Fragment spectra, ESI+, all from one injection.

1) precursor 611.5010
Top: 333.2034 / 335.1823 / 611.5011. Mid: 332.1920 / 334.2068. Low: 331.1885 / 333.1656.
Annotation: Formula candidates: C35H67N2O6+ 0.24. Retention time: 437 s.

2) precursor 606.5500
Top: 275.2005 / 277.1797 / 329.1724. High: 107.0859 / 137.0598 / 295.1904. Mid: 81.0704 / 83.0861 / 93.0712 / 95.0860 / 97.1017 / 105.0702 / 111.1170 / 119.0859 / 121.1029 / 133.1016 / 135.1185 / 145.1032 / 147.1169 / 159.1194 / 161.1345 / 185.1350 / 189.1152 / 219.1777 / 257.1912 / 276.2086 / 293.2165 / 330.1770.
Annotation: Fragments with one fitting formula: 147.1169 C11H15+, 133.1016 C10H13+, 119.0859 C9H11+, 111.1170 C8H15+, 107.0859 C8H11+, 105.0702 C8H9+, 97.1017 C7H13+, 95.0860 C7H11+, 83.0861 C6H11+, 81.0704 C6H9+. Retention time: 438 s.

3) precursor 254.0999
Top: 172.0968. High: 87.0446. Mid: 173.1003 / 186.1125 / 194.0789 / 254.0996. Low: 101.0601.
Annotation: Tentatively 2-[acetyl(2-acetyloxyethyl)amino]ethyl acetate, CC(=O)OCCN(CCOC(C)=O)C(C)=O (C10H17NO5, [M+Na]+). Retention time: 438 s.
Ranked candidates for C10H17NO5 [M+Na]+: 2-[acetyl(2-acetyloxyethyl)amino]ethyl acetate, CC(=O)OCCN(CCOC(C)=O)C(C)=O (65%); not listed (35%)
Fragment ions: 87.0446: C4H7O2+; 101.0601: C5H9O2+; 172.0968: C8H14NO3+; 186.1125: C9H16NO3+; 194.0789: C8H13NNaO3+; 254.0996: C10H17NNaO5+ precursor

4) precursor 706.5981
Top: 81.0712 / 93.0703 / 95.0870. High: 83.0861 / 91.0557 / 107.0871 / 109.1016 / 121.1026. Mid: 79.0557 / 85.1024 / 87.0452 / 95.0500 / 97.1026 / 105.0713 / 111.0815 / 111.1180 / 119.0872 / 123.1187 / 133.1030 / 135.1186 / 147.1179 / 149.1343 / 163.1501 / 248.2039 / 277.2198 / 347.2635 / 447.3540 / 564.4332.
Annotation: Fragments with one fitting formula: 147.1179 C11H15+, 111.1180 C8H15+, 111.0815 C7H11O+, 109.1016 C8H13+, 95.0500 C6H7O+, 93.0703 C7H9+, 87.0452 C4H7O2+, 83.0861 C6H11+. Retention time: 438 s.

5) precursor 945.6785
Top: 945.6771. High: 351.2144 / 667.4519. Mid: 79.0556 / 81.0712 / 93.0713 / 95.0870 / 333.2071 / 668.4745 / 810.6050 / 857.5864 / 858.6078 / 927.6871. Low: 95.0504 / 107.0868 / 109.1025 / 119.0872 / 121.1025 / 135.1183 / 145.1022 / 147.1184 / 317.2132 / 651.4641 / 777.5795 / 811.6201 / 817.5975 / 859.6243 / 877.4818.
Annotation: Fragments with one fitting formula: 145.1022 C11H13+. Retention time: 439 s.

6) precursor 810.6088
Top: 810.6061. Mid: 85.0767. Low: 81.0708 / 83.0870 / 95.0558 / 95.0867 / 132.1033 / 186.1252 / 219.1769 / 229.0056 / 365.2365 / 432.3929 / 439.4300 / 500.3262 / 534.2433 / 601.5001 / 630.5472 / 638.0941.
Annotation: Composition C44H85NNaO10+; not identified further. Another ion of the same compound would help confirm this. Retention time: 440 s.

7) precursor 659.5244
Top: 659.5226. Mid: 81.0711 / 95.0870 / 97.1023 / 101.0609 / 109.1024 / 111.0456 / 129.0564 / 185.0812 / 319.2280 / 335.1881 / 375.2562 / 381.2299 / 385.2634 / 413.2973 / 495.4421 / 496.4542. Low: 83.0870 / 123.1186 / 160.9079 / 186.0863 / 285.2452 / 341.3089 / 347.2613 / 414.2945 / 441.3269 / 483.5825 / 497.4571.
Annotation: Ion formula probably C41H71O6+. Retention time: 440 s.

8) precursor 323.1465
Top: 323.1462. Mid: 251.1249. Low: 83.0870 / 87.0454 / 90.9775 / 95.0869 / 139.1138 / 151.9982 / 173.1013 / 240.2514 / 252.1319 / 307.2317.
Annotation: Ion formula probably C15H24NaO6+. Retention time: 440 s.

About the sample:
Organism or sample type: Zea mays
Mass spectrometer: Q-Exactive
Method: Q-Exactive LC-MS/MS
Health: healthy
Project: 3D-Maize I
